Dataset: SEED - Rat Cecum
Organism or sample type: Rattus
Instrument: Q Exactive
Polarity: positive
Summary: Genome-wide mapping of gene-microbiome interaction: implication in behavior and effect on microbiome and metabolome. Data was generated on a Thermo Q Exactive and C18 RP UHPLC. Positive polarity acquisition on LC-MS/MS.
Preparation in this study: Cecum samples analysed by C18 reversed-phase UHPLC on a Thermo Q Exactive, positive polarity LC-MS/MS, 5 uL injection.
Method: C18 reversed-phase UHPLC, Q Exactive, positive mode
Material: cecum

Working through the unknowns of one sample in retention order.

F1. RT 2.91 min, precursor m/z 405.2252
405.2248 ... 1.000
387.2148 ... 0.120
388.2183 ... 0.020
C21H34NaO6+; most likely C21H34O6 as [M+Na]+. No structure assigned.
Peak formulas, by exact mass: 405.2248 = C21H34NaO6+ precursor | 387.2148 = C21H32NaO5+ (loss of H2O)
Candidates for C21H34O6 [M+Na]+, with the chance of each: Sarcostin, CC(O)C1(O)CCC2(O)C3(O)CC=C4CC(O)CCC4(C)C3CC(O)C12C, p=0.16 | CC(O)C1(O)CCC2(O)C3CC=C4CC(O)CCC4(C)C3C(O)C2(O)C1C, p=0.03 | other, p=0.81

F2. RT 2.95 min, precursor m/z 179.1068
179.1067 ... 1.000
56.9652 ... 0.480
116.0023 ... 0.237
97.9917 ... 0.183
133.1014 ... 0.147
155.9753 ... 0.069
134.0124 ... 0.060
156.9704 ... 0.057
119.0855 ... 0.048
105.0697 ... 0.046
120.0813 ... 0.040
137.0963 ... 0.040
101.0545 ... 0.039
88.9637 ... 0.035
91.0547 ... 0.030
Composition C11H15O2+; not identified further. A better scan would help confirm this.

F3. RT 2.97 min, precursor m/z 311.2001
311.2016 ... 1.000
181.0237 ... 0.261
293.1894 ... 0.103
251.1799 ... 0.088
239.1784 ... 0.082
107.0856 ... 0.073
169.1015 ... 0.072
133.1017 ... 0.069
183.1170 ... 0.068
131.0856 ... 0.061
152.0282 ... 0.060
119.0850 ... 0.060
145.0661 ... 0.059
Tentative composition C21H27O2+.
Peak formulas, by exact mass: 311.2016 = C21H27O2+ precursor | 293.1894 = C21H25O+ (loss of H2O) | 251.1799 = C19H23+ (loss of C2H4O2) | 239.1784 = C18H23+ (loss of C3H4O2) | 183.1170 = C14H15+ | 169.1015 = C13H13+ | 133.1017 = C10H13+ | 131.0856 = C10H11+ | 119.0850 = C9H11+ | 107.0856 = C8H11+
Candidates for C21H26O2 [M+H]+, with the chance of each: C=C1CC2C3CCC(=O)C3(C)CCC2C2(C)C1=CC(=O)C1CC12, p=0.06 | C=C=CC12CCC(=O)C=C1CCC1C3CCC(=O)C3(C)CCC12, p=0.04 | other, p=0.90

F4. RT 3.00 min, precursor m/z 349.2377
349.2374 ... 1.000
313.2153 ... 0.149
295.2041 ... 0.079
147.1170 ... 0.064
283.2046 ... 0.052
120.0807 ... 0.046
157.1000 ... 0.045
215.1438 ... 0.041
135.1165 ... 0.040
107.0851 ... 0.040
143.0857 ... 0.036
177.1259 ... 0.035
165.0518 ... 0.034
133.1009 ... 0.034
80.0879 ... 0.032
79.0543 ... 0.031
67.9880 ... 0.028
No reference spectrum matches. No confident formula. Small ions: 147.1170 C11H15+, 143.0857 C11H11+, 135.1165 C10H15+, 133.1009 C10H13+, 120.0807 C8H10N+, 107.0851 C8H11+, 79.0543 C6H7+.

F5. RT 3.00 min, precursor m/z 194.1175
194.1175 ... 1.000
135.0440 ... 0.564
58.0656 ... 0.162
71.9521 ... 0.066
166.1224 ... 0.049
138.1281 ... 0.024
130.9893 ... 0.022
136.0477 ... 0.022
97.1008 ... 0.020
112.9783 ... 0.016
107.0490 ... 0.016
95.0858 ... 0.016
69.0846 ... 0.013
Tentatively (4-carboxyphenyl)methyl-trimethylazanium, C[N+](C)(C)Cc1ccc(C(=O)O)cc1 (C11H16NO2, [M]+).
Peak formulas, by exact mass: 194.1175 = C11H16NO2+ precursor | 166.1224 = C10H16NO+ (loss of CO) | 138.1281 = C9H16N+ (loss of C2O2) | 135.0440 = C8H7O2+ (loss of C3H9N) | 58.0656 = C3H8N+
Candidates for C11H16NO2 [M]+, with the chance of each: (4-carboxyphenyl)methyl-trimethylazanium, C[N+](C)(C)Cc1ccc(C(=O)O)cc1, p=0.55 | (3-carboxyphenyl)methyl-trimethylazanium, C[N+](C)(C)Cc1cccc(C(=O)O)c1, p=0.06 | other, p=0.39

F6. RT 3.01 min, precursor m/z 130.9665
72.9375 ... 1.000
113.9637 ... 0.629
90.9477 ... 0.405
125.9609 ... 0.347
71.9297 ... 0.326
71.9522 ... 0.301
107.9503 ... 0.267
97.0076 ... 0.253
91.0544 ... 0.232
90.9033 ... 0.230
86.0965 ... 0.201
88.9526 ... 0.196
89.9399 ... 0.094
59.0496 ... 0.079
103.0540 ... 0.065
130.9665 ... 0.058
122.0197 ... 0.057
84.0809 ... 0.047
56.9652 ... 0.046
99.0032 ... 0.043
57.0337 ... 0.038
Likely inorganic or metal-containing ion.

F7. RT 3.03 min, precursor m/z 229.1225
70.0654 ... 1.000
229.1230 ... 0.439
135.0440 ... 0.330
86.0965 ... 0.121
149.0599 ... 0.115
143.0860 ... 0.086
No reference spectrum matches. No confident formula. Small ions: 143.0860 C11H11+, 86.0965 C5H12N+, 70.0654 C4H8N+.

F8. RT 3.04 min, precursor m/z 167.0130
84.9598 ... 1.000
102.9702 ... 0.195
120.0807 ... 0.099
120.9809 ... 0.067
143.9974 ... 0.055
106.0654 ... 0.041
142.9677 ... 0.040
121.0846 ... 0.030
Likely calcium adduct ion: CaC5H7N2O2+.

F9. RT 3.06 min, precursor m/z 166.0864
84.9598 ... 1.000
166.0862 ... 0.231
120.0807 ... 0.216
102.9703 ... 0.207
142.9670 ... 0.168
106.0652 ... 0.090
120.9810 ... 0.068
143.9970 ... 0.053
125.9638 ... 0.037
Composition C9H12NO2+; not identified further. Much of the strong signal is not assigned to this ion.

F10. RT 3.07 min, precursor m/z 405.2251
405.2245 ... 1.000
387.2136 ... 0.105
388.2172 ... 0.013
C21H34NaO6+; most likely C21H34O6 as [M+Na]+. No structure assigned.
Peak formulas, by exact mass: 405.2245 = C21H34NaO6+ precursor | 387.2136 = C21H32NaO5+ (loss of H2O)
Candidates for C21H34O6 [M+Na]+, with the chance of each: Sarcostin, CC(O)C1(O)CCC2(O)C3(O)CC=C4CC(O)CCC4(C)C3CC(O)C12C, p=0.16 | CC(O)C1(O)CCC2(O)C3CC=C4CC(O)CCC4(C)C3C(O)C2(O)C1C, p=0.03 | other, p=0.81

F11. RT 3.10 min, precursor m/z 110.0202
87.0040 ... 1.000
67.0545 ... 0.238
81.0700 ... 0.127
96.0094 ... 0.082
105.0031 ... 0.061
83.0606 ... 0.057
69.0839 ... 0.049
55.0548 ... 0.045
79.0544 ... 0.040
Likely magnesium adduct ion: MgC2H4N3O+. A better scan would help confirm this.

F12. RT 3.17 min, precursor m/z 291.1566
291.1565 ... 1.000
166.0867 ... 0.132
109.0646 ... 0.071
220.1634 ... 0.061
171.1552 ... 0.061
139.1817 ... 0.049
Tentative composition C15H24NaO4+. A better scan would help confirm this.

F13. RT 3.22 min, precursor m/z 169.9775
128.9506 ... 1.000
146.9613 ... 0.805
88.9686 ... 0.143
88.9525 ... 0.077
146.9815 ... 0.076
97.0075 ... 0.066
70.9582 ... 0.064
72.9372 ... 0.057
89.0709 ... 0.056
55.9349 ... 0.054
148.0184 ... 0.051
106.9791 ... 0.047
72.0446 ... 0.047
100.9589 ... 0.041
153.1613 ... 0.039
Likely inorganic or metal-containing ion.

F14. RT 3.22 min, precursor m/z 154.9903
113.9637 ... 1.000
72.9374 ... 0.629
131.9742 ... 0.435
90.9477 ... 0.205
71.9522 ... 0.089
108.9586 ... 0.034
Likely inorganic or metal-containing ion.

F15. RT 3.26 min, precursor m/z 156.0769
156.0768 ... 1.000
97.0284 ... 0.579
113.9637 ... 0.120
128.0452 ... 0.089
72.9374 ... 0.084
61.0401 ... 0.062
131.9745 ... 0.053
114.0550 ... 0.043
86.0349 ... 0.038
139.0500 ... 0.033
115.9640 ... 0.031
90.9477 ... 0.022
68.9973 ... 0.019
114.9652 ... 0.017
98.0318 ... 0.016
C6H10N3O2+; most likely C6H9N3O2 as [M+H]+. No structure assigned.
Peak formulas, by exact mass: 156.0768 = C6H10N3O2+ precursor | 139.0500 = C6H7N2O2+ (loss of NH3) | 128.0452 = C4H6N3O2+ (loss of C2H4) | 114.0550 = C5H8NO2+ (loss of CH2N2) | 97.0284 = C5H5O2+ (loss of CH5N3)
Candidates for C6H9N3O2 [M+H]+, with the chance of each: 5-ethyl-2-imino-1,3-diazinane-4,6-dione, CCC1C(=O)NC(=N)NC1=O, p=0.34 | 2-amino-3,5,6,7a-tetrahydrofuro[2,3-d]pyrimidin-4-ol, NC1=NC2OCCC2=C(O)N1, p=0.04 | other, p=0.62

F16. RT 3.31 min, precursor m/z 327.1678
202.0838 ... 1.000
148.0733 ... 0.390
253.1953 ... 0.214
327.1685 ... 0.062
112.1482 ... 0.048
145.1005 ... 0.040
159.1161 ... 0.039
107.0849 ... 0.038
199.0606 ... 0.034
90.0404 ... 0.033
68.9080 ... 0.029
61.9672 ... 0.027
Tentative composition C17H24N2NaO3+.
Peak formulas, by exact mass: 327.1685 = C17H24N2NaO3+ precursor | 202.0838 = C10H13NNaO2+ | 148.0733 = C7H11NNaO+

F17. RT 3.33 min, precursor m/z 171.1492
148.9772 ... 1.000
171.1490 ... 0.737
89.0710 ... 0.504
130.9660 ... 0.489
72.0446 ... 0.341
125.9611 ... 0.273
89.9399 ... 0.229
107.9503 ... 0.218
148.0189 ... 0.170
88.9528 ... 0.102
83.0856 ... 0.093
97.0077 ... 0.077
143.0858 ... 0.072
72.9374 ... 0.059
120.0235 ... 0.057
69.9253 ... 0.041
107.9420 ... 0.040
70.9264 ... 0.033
Tentative composition C9H19N2O+. Much of the strong signal is not assigned to this ion.

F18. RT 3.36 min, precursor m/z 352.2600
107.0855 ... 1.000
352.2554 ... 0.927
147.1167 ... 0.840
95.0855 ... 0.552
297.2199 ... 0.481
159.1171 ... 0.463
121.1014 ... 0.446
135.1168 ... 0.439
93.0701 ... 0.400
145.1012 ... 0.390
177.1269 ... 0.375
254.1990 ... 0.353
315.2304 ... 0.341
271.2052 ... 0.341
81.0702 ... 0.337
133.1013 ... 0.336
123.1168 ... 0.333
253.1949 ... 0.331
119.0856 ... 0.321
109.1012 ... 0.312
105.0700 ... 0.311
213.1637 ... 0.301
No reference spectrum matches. Candidate ion formulas, none certain: C19H34N3O3+ (96% of fragment height). The first would be C19H33N3O3 as [M+H]+. Assuming C19H34N3O3+: main product ions: 213.1637 C16H21+, 177.1269 C12H17O+, 159.1171 C12H15+, 147.1167 C11H15+, 145.1012 C11H13+, 135.1168 C10H15+, 133.1013 C10H13+, 123.1168 C9H15+, 121.1014 C9H13+, 119.0856 C9H11+, 109.1012 C8H13+, 107.0855 C8H11+, 105.0700 C8H9+, 95.0855 C7H11+, 93.0701 C7H9+, 81.0702 C6H9+.

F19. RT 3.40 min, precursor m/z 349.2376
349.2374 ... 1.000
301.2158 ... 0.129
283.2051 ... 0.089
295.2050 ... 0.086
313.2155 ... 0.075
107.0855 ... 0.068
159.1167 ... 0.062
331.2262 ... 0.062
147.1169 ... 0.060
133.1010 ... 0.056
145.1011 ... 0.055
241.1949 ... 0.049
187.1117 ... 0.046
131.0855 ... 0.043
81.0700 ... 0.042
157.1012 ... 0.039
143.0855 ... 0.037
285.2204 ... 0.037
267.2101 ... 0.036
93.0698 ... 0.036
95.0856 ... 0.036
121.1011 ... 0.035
Tentatively Alfadolone, CC12CC(=O)C3C(CCC4CC(O)CCC43C)C1CCC2C(=O)CO (C21H32O4, [M+H]+). Class: Steroids and steroid derivatives.
Peak formulas, by exact mass: 349.2374 = C21H33O4+ precursor | 331.2262 = C21H31O3+ (loss of H2O) | 313.2155 = C21H29O2+ (loss of 2 H2O) | 301.2158 = C20H29O2+ (loss of CH4O2) | 295.2050 = C21H27O+ (loss of 3 H2O) | 285.2204 = C20H29O+ (loss of CH2O2 + H2O) | 283.2051 = C20H27O+ (loss of CH6O3) | 267.2101 = C20H27+ (loss of CH6O4) | 241.1949 = C18H25+ | 187.1117 = C13H15O+ | 159.1167 = C12H15+ | 157.1012 = C12H13+ | 147.1169 = C11H15+ | 145.1011 = C11H13+ | 143.0855 = C11H11+ | 133.1010 = C10H13+ | 131.0855 = C10H11+ | 121.1011 = C9H13+ | 107.0855 = C8H11+ | 95.0856 = C7H11+ | 93.0698 = C7H9+ | 81.0700 = C6H9+
Candidates for C21H32O4 [M+H]+, with the chance of each: Alfadolone, CC12CC(=O)C3C(CCC4CC(O)CCC43C)C1CCC2C(=O)CO, p=0.61 | CC(=O)C1(O)CCC2C3CCC4CC(O)CCC4(C)C3C(=O)CC21C, p=0.07 | CC12CCCCC1CCC1C2C2CC3(C(O)O2)C(C(=O)CO)CCC13, p=0.05 | CC12CCC(O)CC1CCC1C2C(=O)CC2(C)C1CCC(=O)C2(C)O, p=0.04 | other, p=0.23

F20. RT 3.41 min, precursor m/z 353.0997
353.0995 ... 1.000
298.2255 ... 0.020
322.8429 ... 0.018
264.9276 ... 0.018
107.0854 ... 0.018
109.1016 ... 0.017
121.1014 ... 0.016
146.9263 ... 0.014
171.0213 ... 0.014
Tentative composition C18H18NaO6+.

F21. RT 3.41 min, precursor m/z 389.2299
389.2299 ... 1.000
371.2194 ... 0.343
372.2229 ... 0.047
Tentatively Arbaprostil, CCCCCC(C)(O)C=CC1C(O)CC(=O)C1CC=CCCCC(=O)O (C21H34O5, [M+Na]+). Class: Fatty Acyls.
Peak formulas, by exact mass: 389.2299 = C21H34NaO5+ precursor | 371.2194 = C21H32NaO4+ (loss of H2O)
Candidates for C21H34O5 [M+Na]+, with the chance of each: Arbaprostil, CCCCCC(C)(O)C=CC1C(O)CC(=O)C1CC=CCCCC(=O)O, p=0.65 | Prostaglandin E2 methyl ester, CCCCCC(O)C=CC1C(O)CC(=O)C1CC=CCCCC(=O)OC, p=0.04 | CCCCCC(O)C=CC1C(CCCCCCC(=O)O)=C(C=O)CC1O, p=0.03 | other, p=0.28

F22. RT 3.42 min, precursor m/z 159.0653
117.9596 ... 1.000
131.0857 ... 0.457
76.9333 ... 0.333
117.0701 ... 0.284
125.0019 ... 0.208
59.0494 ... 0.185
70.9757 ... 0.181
Tentative composition C7H11O4+. A better scan would help confirm this.
